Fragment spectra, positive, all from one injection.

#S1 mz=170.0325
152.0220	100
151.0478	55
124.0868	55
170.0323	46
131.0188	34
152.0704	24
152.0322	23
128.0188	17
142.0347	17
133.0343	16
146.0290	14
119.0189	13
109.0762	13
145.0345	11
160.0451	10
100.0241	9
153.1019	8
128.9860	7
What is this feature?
Composition C4H9KN3O2+; not identified further. Another ion of the same compound would help confirm this. Some main peaks are unassigned, so the spectrum may be mixed. Retention 0.3 min.

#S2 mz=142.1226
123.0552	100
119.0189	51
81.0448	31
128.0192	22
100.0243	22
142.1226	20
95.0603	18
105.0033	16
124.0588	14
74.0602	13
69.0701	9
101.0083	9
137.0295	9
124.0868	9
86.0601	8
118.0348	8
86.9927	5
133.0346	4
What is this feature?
Composition C8H16NO+; not identified further. This scan alone may not settle the call. Some main peaks are unassigned, so the spectrum may be mixed. Retention 0.3 min.

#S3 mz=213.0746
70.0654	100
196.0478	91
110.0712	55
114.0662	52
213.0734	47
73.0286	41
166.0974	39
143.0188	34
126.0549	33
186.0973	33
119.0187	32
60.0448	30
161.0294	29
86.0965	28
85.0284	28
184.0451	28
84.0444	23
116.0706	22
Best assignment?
Likely Arginine, NC(N)=NCCCC(N)C(=O)O (C6H14N4O2, [M+K]+). Another ion of the same compound would help confirm this. Estimated probability 0.74. Retention 0.3 min.
Peak assignments: 60.0448 C2H6NO+ (C4H8KN3O lost) | 70.0654 C4H8N+ (C2H6KN3O2 lost) | 73.0286 C3H5O2+ (C3H9KN4 lost) | 84.0444 C4H6NO+ (C2H8KN3O lost) | 85.0284 C4H5O2+ (C2H9KN4 lost) | 86.0965 C5H12N+ (CH2KN3O2 lost) | 110.0712 C5H8N3+ (CH6KNO2 lost) | 114.0662 C4H8N3O+ (C2H6KNO lost) | 116.0706 C5H10NO2+ (CH4KN3 lost) | 196.0478 C6H11KN3O2+ (NH3 lost) | 213.0734 precursor

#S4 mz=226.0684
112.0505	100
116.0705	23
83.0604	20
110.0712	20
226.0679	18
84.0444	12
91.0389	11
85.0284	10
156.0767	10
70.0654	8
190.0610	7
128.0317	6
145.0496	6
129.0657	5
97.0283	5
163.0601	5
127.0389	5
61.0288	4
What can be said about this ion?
Ion formula probably C8H13NNaO5+. This scan alone may not settle the call. Retention 0.3 min.

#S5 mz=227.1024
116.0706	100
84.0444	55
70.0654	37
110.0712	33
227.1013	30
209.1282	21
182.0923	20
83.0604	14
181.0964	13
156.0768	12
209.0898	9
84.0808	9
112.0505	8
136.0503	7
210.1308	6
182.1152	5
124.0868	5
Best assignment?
Likely formula C10H14N2O4 ([M+H]+, ion C10H15N2O4+). Class: Carboxylic acids and derivatives. Estimated probability 0.71. Retention 0.4 min.
Chance of each structure for C10H14N2O4 [M+H]+: PyroGlu-Pro, O=C1CCC(C(=O)N2CCCC2C(=O)O)N1, p=21% | CC1=NC(C(=O)N2CCCC2C(=O)O)CO1, p=3% | not listed, p=76%
Peak assignments: 70.0654 C4H8N+ (C6H7NO4 lost) | 83.0604 C4H7N2+ (C6H8O4 lost) | 84.0444 C4H6NO+ (C6H9NO3 lost) | 84.0808 C5H10N+ (C5H5NO4 lost) | 116.0706 C5H10NO2+ (C5H5NO2 lost) | 181.0964 C9H13N2O2+ (CH2O2 lost) | 227.1013 precursor

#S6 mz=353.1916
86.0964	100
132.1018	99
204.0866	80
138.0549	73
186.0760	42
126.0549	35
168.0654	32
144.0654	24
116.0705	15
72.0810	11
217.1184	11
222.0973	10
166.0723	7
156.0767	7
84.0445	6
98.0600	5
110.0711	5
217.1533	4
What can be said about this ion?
Ion formula probably C14H29N2O8+. Another ion of the same compound would help confirm this. Estimated probability 0.54. Retention 0.4 min.
Peak assignments: 72.0810 C4H10N+ | 84.0445 C4H6NO+ | 86.0964 C5H12N+ | 98.0600 C5H8NO+ | 116.0705 C5H10NO2+ | 126.0549 C6H8NO2+ | 132.1018 C6H14NO2+ | 138.0549 C7H8NO2+ | 144.0654 C6H10NO3+ | 168.0654 C8H10NO3+ (C6H19NO5 lost) | 186.0760 C8H12NO4+ (C6H17NO4 lost) | 204.0866 C8H14NO5+ (C6H15NO3 lost) | 217.1184 C9H17N2O4+ (C5H12O4 lost) | 222.0973 C8H16NO6+ (C6H13NO2 lost)

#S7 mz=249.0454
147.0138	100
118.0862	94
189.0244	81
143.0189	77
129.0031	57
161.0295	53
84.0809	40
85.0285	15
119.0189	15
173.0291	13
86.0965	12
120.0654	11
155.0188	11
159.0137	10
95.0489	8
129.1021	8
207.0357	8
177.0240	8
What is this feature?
Candidate ion formulas, none certain: C9H14ClN2O2S+ (64% of fragment height); C8H14N2O3PS+ (74% of fragment height). Losses from the precursor: C2H4O2 to 189.0244. Retention 0.3 min.

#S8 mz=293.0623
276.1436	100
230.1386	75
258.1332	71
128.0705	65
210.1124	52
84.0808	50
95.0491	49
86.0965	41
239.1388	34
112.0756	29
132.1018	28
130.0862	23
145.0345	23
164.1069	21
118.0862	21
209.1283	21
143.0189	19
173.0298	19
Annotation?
Small ions: 95.0491 C6H7O+, 86.0965 C5H12N+, 84.0808 C5H10N+. Retention 0.3 min.

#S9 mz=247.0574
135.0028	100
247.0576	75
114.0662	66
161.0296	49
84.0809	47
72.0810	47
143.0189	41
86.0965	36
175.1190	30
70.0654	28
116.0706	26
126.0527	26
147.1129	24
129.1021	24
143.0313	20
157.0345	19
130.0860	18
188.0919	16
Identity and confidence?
Small ions: 130.0860 C6H12NO2+, 116.0706 C5H10NO2+, 114.0662 C4H8N3O+, 86.0965 C5H12N+, 84.0809 C5H10N+, 72.0810 C4H10N+, 70.0654 C4H8N+. Retention 0.3 min.

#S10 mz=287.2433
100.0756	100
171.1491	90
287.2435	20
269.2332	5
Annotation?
Likely N1,N12-Diacetylspermine, CC(=O)NCCCNCCCCNCCCNC(C)=O (C14H30N4O2, [M+H]+). Class: Carboximidic acids and derivatives. Estimated probability 0.73. Retention 0.3 min.
Chance of each structure for C14H30N4O2 [M+H]+: N1,N12-Diacetylspermine, CC(=O)NCCCNCCCCNCCCNC(C)=O, p=73% | not listed, p=27%
Peak assignments: 100.0756 C5H10NO+ (C9H21N3O lost) | 171.1491 C9H19N2O+ (C5H12N2O lost) | 269.2332 C14H29N4O+ (H2O lost) | 287.2435 precursor

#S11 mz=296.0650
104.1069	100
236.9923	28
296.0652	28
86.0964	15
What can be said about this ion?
Likely Glycero-3-phosphocholine, C[N+](C)(C)CCOP(=O)([O-])OCC(O)CO (C8H20NO6P, [M+K]+). Class: Glycerophospholipids. Estimated probability 0.87. Retention 0.3 min.
Chance of each structure for C8H20NO6P [M+K]+: Glycero-3-phosphocholine, C[N+](C)(C)CCOP(=O)([O-])OCC(O)CO, p=87% | not listed, p=13%
Peak assignments: 86.0964 C5H12N+ | 104.1069 C5H14NO+ choline | 236.9923 C5H11KO6P+ (C3H9N lost) | 296.0652 precursor

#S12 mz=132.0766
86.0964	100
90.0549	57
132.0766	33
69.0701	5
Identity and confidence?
Composition C4H10N3O2+; not identified further. Some main peaks are unassigned, so the spectrum may be mixed. Retention 0.3 min.

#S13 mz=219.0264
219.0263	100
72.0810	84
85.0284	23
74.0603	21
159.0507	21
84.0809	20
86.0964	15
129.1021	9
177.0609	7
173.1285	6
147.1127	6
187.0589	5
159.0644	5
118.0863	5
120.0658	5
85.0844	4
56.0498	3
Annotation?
Small ions: 85.0284 C4H5O2+, 74.0603 C3H8NO+. Retention 0.3 min.

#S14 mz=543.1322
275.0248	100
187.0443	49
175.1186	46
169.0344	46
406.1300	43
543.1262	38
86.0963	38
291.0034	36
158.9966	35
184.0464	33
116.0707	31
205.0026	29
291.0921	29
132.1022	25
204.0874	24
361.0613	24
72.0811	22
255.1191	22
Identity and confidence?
Small ions: 132.1022 C6H14NO2+, 116.0707 C5H10NO2+, 86.0963 C5H12N+, 72.0811 C4H10N+. Retention 0.3 min.

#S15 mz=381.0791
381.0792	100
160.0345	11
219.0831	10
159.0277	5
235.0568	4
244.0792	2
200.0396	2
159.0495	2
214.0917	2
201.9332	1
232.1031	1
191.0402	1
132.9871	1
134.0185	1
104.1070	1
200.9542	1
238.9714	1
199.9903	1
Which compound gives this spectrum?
Ion formula probably C15H18NaO10+. Another ion of the same compound would help confirm this. Retention 0.3 min.

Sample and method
Organism or sample type: Homo sapiens
Instrument: Q Exactive
Study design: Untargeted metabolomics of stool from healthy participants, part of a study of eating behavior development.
Material: stool
Method: C18 RP-UHPLC, Q Exactive, positive mode
Extract: ethanol-water (9:1)
Clinical group: healthy
Data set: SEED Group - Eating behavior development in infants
Keywords: Metabolomics
Accession: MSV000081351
